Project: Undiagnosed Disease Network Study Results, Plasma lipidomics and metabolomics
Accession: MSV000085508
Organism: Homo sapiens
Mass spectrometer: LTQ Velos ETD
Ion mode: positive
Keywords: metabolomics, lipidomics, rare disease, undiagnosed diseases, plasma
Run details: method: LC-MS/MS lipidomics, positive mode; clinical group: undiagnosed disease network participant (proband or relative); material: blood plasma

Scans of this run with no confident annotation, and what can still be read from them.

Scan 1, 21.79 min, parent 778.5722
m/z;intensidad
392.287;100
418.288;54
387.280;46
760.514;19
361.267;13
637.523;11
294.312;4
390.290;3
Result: Tentative composition C45H81NO7P+. A better scan would help confirm this.

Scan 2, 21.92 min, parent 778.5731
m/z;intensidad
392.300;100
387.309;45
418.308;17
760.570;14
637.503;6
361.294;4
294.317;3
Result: The ion is C45H81NO7P+. A better scan would help confirm this.

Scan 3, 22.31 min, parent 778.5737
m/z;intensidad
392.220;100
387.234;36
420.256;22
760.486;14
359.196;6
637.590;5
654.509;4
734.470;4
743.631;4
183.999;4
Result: The ion is C45H81NO7P+. Likely class: Glycerophospholipids. A better scan would help confirm this. Estimated probability 0.98.
Fragment ions: 392.220: C18H35NO6P+; 637.590: C44H77O2+

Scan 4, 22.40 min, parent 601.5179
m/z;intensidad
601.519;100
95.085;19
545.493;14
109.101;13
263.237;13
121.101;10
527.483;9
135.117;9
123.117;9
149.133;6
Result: Tentative composition C39H69O4+. Estimated probability 0.85.
Fragment ions: 95.085: C7H11+; 109.101: C8H13+; 121.101: C9H13+; 123.117: C9H15+; 135.117: C10H15+; 149.133: C11H17+; 263.237: C18H31O+; 527.483: C36H63O2+ loss of C3H6O2; 545.493: C36H65O3+ loss of C3H4O; 601.519: C39H69O4+ (precursor)

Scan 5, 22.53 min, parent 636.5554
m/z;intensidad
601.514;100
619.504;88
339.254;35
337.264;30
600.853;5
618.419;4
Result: The ion is C39H74NO5+.

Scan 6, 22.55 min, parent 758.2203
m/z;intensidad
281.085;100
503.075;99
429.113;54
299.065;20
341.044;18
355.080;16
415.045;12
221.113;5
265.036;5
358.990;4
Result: Likely siloxane background ion. A better scan would help confirm this. Estimated probability 0.93.

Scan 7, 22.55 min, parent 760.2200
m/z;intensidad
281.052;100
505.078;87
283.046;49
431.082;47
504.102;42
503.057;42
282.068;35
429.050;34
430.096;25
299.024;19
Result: Likely siloxane background ion. A better scan would help confirm this. Estimated probability 0.93.

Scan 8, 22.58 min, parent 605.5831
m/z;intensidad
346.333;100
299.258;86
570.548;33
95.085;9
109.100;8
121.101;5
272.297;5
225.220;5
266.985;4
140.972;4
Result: Likely inorganic or metal-containing ion. A better scan would help confirm this. Estimated probability 0.78.

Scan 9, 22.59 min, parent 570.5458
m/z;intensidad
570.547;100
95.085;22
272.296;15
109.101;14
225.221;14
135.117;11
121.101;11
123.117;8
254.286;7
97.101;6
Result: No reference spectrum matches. No formula scored well. By mass alone: 135.117 C10H15+, 123.117 C9H15+, 121.101 C9H13+, 109.101 C8H13+, 97.101 C7H13+, 95.085 C7H11+.

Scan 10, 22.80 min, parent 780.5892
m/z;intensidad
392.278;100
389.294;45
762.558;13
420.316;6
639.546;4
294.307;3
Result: Tentative composition C45H83NO7P+. Likely class: Glycerophospholipids. A better scan would help confirm this. Estimated probability 0.88.
Fragment ions: 389.294: C24H39NO3+•; 392.278: C23H38NO4+; 639.546: C39H76O4P+

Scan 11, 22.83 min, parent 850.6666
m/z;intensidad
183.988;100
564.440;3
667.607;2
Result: Tentative composition C50H93NO7P+.

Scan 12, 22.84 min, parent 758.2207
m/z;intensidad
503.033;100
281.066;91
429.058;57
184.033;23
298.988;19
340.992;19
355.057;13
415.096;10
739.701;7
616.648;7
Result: Likely siloxane background ion. A better scan would help confirm this. Estimated probability 0.93.

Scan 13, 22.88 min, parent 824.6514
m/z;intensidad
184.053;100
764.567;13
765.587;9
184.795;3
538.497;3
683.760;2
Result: Tentative composition C48H91NO7P+. A better scan would help confirm this.

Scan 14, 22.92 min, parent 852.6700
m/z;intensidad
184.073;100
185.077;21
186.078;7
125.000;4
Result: A weak lead: PC O-42:5, C50H92NO7P, [M+H]+. The selected precursor is its M+2 isotope peak. Estimated probability 0.66.

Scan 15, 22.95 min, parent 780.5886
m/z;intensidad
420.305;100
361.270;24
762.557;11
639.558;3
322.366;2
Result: Tentative composition C45H83NO7P+. A better scan would help confirm this.

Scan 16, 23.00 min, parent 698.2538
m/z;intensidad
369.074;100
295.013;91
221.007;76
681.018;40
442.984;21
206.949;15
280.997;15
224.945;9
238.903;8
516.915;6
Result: Likely siloxane background ion. A better scan would help confirm this. Estimated probability 0.93.

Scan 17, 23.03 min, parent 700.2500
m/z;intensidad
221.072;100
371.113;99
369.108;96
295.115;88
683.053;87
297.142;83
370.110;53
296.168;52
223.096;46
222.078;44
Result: Likely siloxane background ion. A better scan would help confirm this. Estimated probability 0.93.

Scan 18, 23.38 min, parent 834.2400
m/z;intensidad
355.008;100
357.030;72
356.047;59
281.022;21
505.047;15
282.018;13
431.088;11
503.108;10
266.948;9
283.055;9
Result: Likely siloxane background ion. A better scan would help confirm this. Estimated probability 0.93.

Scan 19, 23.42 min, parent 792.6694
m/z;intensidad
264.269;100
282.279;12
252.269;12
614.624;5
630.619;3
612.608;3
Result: Likely the lipid HexCer 42:2;O2 (C48H91NO8, [M+H-H2O]+). Estimated probability 0.82.
Fragment ions: 252.269: C17H34N+; 264.269: C18H34N+; 282.279: C18H36NO+; 614.624: C42H80NO+

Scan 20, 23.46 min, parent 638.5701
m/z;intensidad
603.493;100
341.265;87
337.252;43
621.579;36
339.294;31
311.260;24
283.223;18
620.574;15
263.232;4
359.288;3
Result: Tentative composition C39H76NO5+. Some main peaks are unassigned, so the spectrum may be mixed.

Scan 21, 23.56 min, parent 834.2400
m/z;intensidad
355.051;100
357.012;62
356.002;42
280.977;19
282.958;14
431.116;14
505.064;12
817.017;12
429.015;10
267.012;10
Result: Likely siloxane background ion. A better scan would help confirm this. Estimated probability 0.93.

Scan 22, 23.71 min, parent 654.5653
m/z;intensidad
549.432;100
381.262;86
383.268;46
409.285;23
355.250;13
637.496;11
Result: Tentative composition C39H76NO6+. Some main peaks are unassigned, so the spectrum may be mixed.

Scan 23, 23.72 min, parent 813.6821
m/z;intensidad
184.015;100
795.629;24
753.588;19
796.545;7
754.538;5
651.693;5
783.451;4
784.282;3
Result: Tentative composition C47H94N2O6P+. A better scan would help confirm this. Estimated probability 0.72.
Fragment ions: 184.015: C7H7NO3P+

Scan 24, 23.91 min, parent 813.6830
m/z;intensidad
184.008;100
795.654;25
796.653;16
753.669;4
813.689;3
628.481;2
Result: C47H94N2O6P+; most likely C47H93N2O6P as [M+H]+. No structure assigned. A better scan would help confirm this. Estimated probability 0.76.

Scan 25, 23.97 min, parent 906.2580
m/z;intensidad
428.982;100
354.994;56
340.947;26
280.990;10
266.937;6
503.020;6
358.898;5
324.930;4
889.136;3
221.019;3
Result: Likely siloxane background ion. A better scan would help confirm this. Estimated probability 0.93.

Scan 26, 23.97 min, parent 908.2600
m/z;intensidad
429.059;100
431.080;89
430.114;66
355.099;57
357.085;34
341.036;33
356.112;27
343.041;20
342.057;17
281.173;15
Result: Likely siloxane background ion. A better scan would help confirm this. Estimated probability 0.93.

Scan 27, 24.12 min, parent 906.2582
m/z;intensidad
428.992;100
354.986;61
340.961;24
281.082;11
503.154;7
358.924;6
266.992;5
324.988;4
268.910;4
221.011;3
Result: Likely siloxane background ion. A better scan would help confirm this. Estimated probability 0.93.

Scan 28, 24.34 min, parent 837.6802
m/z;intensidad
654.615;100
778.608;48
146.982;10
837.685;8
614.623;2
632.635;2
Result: Likely the lipid SM 42:1;O2 (C47H95N2O6P, [M+Na]+). Estimated probability 0.83.
Fragment ions: 146.982: C2H5NaO4P+; 778.608: C44H86NNaO6P+ loss of C3H9N; 837.685: C47H95N2NaO6P+ (precursor)

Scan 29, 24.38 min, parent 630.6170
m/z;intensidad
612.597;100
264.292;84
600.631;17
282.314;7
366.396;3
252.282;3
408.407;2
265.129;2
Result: Tentative composition C42H80NO2+. A better scan would help confirm this. Some main peaks are unassigned, so the spectrum may be mixed.

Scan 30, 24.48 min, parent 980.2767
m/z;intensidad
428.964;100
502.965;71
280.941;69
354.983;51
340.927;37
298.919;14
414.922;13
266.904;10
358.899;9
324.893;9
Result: Likely siloxane background ion. A better scan would help confirm this. Estimated probability 0.93.
